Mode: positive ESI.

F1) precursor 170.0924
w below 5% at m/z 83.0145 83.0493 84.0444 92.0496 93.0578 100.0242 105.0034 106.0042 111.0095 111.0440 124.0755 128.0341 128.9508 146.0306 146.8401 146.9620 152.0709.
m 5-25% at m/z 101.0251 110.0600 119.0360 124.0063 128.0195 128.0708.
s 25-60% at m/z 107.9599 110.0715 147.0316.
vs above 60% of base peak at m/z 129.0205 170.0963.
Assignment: Low-mass fragments fit 128.0708 C6H10NO2+, 110.0715 C5H8N3+, 110.0600 C6H8NO+. Possible markers: 110.0715 (histidine immonium). No confident formula. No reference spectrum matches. RT 0.6 min.

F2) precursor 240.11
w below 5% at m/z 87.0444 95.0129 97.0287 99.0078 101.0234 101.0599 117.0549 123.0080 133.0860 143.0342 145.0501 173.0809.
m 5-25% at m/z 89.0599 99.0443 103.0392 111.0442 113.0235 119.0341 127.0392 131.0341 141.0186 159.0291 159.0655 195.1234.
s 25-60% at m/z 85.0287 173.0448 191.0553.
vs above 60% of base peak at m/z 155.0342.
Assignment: Low-mass fragments fit 119.0341 C4H7O4+, 103.0392 C4H7O3+, 89.0599 C4H9O2+. No confident formula. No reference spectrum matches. RT 1.0 min.

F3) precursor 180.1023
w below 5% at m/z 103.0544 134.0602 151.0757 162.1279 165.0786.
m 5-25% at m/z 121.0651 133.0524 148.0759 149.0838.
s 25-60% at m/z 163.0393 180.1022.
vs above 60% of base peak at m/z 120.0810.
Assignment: Low-mass fragments fit 121.0651 C8H9O+, 120.0810 C8H10N+. Possible markers: 120.0810 (phenylalanine immonium). No confident formula. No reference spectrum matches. RT 3.0 min.

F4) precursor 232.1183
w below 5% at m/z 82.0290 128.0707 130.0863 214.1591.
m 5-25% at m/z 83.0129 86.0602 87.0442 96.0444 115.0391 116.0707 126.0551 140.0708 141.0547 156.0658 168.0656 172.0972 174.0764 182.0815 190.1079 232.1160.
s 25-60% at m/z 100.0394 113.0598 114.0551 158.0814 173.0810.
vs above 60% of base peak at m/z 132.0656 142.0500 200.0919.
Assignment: Low-mass fragments fit 174.0764 C7H12NO4+, 173.0810 C8H13O4+, 172.0972 C8H14NO3+, 158.0814 C7H12NO3+, 156.0658 C7H10NO3+, 142.0500 C6H8NO3+, 141.0547 C7H9O3+, 140.0708 C7H10NO2+, 132.0656 C5H10NO3+, 126.0551 C6H8NO2+, 116.0707 C5H10NO2+, 115.0391 C5H7O3+, 114.0551 C5H8NO2+, 113.0598 C6H9O2+, 100.0394 C4H6NO2+, 96.0444 C5H6NO+, 87.0442 C4H7O2+, 86.0602 C4H8NO+, 83.0129 C4H3O2+. No confident formula. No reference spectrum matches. RT 3.3 min.

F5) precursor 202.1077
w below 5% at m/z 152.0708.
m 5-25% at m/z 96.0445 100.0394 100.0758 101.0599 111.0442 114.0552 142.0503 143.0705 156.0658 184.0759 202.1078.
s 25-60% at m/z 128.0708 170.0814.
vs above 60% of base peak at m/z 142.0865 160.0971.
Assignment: Low-mass fragments fit 170.0814 C8H12NO3+, 160.0971 C7H14NO3+, 156.0658 C7H10NO3+, 143.0705 C7H11O3+, 142.0865 C7H12NO2+, 142.0503 C6H8NO3+, 128.0708 C6H10NO2+, 114.0552 C5H8NO2+, 111.0442 C6H7O2+, 101.0599 C5H9O2+, 100.0758 C5H10NO+, 100.0394 C4H6NO2+, 96.0445 C5H6NO+. No confident formula. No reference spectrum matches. RT 3.7 min.

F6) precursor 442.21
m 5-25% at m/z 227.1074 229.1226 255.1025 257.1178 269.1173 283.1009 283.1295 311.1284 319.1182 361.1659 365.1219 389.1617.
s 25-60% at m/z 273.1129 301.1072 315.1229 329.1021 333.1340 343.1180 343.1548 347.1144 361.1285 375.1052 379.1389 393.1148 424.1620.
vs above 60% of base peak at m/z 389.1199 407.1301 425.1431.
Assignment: No confident formula. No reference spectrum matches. RT 4.3 min.

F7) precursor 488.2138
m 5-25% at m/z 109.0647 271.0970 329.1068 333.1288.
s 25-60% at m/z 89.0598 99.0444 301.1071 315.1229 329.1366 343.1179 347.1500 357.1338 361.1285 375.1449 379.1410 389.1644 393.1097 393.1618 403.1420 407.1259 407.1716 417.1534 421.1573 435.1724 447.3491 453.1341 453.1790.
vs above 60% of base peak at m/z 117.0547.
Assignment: Low-mass fragments fit 117.0547 C5H9O3+, 109.0647 C7H9O+, 99.0444 C5H7O2+, 89.0598 C4H9O2+. Possible markers: 89.0598 (polyethylene glycol unit). No confident formula. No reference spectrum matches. RT 5.2 min.

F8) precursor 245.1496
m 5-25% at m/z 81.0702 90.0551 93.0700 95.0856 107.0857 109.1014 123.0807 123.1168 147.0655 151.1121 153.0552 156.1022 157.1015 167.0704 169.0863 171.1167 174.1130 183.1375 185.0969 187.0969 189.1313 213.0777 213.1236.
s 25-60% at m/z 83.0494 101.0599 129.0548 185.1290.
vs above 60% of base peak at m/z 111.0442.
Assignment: Low-mass fragments fit 174.1130 C8H16NO3+, 169.0863 C9H13O3+, 156.1022 C8H14NO2+, 151.1121 C10H15O+, 147.0655 C6H11O4+, 129.0548 C6H9O3+, 123.1168 C9H15+, 123.0807 C8H11O+, 111.0442 C6H7O2+, 109.1014 C8H13+, 107.0857 C8H11+, 101.0599 C5H9O2+, 95.0856 C7H11+, 93.0700 C7H9+, 90.0551 C3H8NO2+, 83.0494 C5H7O+, 81.0702 C6H9+. No confident formula. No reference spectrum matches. RT 5.2 min.

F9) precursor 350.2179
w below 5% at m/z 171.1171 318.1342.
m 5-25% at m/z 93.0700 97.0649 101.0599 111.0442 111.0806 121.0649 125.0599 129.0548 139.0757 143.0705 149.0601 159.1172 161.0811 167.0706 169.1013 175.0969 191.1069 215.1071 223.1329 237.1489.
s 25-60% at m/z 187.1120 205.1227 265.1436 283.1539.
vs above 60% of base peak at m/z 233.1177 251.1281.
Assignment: Low-mass fragments fit 161.0811 C7H13O4+, 143.0705 C7H11O3+, 139.0757 C8H11O2+, 129.0548 C6H9O3+, 125.0599 C7H9O2+, 121.0649 C8H9O+, 111.0806 C7H11O+, 111.0442 C6H7O2+, 101.0599 C5H9O2+, 97.0649 C6H9O+, 93.0700 C7H9+. No confident formula. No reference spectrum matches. RT 5.4 min.

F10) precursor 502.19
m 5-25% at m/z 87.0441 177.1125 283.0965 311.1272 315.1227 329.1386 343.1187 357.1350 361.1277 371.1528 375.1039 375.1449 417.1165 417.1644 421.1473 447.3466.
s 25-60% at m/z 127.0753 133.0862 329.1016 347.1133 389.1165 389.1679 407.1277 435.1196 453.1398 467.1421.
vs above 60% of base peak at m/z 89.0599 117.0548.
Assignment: Low-mass fragments fit 133.0862 C6H13O3+, 127.0753 C7H11O2+, 117.0548 C5H9O3+, 89.0599 C4H9O2+, 87.0441 C4H7O2+. Possible markers: 133.0862 (polyethylene glycol unit), 89.0599 (polyethylene glycol unit). No confident formula. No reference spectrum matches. RT 5.6 min.

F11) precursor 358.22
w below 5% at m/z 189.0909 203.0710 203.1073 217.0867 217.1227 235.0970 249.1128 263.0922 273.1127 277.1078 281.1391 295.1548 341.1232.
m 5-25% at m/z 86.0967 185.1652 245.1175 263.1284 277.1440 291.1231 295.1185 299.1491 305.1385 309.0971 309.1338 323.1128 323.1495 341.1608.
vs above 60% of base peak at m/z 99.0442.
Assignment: Low-mass fragments fit 99.0442 C5H7O2+, 86.0967 C5H12N+. No confident formula. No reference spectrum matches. RT 5.6 min.

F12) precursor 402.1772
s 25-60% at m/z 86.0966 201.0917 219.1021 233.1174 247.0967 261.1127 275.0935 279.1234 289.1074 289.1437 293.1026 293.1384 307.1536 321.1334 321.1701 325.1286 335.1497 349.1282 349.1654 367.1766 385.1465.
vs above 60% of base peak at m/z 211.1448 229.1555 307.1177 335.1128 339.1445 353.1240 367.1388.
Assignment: Low-mass fragments fit 86.0966 C5H12N+. Possible markers: 86.0966 (leucine or isoleucine immonium). No confident formula. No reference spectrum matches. RT 5.9 min.

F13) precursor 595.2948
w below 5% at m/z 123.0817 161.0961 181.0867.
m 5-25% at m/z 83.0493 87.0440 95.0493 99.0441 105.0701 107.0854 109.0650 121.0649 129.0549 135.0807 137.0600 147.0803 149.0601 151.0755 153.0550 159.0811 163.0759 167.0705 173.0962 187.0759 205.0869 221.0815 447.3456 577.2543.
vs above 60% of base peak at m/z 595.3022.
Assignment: Low-mass fragments fit 167.0705 C9H11O3+, 153.0550 C8H9O3+, 151.0755 C9H11O2+, 147.0803 C10H11O+, 137.0600 C8H9O2+, 135.0807 C9H11O+, 129.0549 C6H9O3+, 121.0649 C8H9O+, 109.0650 C7H9O+, 107.0854 C8H11+, 105.0701 C8H9+, 99.0441 C5H7O2+, 95.0493 C6H7O+, 87.0440 C4H7O2+, 83.0493 C5H7O+. No confident formula. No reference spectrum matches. RT 6.1 min.

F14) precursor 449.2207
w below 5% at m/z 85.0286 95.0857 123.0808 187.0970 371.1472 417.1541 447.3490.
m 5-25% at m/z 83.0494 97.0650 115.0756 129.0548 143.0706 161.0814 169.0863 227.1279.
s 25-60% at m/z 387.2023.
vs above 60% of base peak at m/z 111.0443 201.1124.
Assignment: Low-mass fragments fit 169.0863 C9H13O3+, 161.0814 C7H13O4+, 143.0706 C7H11O3+, 129.0548 C6H9O3+, 115.0756 C6H11O2+, 111.0443 C6H7O2+, 97.0650 C6H9O+, 83.0494 C5H7O+. No confident formula. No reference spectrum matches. RT 6.5 min.

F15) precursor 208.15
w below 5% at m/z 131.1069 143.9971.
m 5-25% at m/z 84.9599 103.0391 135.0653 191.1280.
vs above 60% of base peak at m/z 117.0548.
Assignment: No confident formula. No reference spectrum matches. RT 6.9 min.

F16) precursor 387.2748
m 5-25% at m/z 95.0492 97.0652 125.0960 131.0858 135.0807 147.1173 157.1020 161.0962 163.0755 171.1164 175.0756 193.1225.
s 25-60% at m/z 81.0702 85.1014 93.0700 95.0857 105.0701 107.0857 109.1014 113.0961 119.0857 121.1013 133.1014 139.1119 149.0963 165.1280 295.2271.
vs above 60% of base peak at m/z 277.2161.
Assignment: Low-mass fragments fit 165.1280 C11H17O+, 149.0963 C10H13O+, 147.1173 C11H15+, 139.1119 C9H15O+, 135.0807 C9H11O+, 133.1014 C10H13+, 131.0858 C10H11+, 125.0960 C8H13O+, 121.1013 C9H13+, 119.0857 C9H11+, 113.0961 C7H13O+, 109.1014 C8H13+, 107.0857 C8H11+, 105.0701 C8H9+, 97.0652 C6H9O+, 95.0857 C7H11+, 95.0492 C6H7O+, 93.0700 C7H9+, 85.1014 C6H13+, 81.0702 C6H9+. No confident formula. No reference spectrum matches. RT 7.6 min.

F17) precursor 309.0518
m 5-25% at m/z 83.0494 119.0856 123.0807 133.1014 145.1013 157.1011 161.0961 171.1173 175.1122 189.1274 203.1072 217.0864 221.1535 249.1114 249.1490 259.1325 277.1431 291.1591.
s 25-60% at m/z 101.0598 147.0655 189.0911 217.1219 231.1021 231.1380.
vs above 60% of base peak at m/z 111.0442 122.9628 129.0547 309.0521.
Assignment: Low-mass fragments fit 157.1011 C12H13+, 145.1013 C11H13+, 133.1014 C10H13+, 129.0547 C6H9O3+, 123.0807 C8H11O+, 119.0856 C9H11+, 111.0442 C6H7O2+, 101.0598 C5H9O2+, 83.0494 C5H7O+. No confident formula. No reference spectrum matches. RT 7.8 min.

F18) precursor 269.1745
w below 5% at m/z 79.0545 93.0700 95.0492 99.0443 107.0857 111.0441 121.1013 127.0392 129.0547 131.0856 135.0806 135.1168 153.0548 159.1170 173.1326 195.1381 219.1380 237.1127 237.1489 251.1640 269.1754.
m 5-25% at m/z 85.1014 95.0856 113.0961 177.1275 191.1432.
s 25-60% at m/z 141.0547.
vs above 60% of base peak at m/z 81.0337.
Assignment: Low-mass fragments fit 141.0547 C7H9O3+, 113.0961 C7H13O+, 95.0856 C7H11+, 85.1014 C6H13+, 81.0337 C5H5O+. No confident formula. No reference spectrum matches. RT 7.8 min.

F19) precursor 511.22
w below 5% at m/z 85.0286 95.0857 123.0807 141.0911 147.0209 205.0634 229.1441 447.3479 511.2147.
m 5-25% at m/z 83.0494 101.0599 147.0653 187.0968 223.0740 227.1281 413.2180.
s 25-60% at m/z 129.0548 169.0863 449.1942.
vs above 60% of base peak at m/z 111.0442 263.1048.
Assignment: Low-mass fragments fit 169.0863 C9H13O3+, 147.0653 C6H11O4+, 129.0548 C6H9O3+, 111.0442 C6H7O2+, 101.0599 C5H9O2+, 83.0494 C5H7O+. No confident formula. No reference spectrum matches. RT 7.9 min.

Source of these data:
Source given for the study: environmental samples
MS platform: Q Exactive
Sample: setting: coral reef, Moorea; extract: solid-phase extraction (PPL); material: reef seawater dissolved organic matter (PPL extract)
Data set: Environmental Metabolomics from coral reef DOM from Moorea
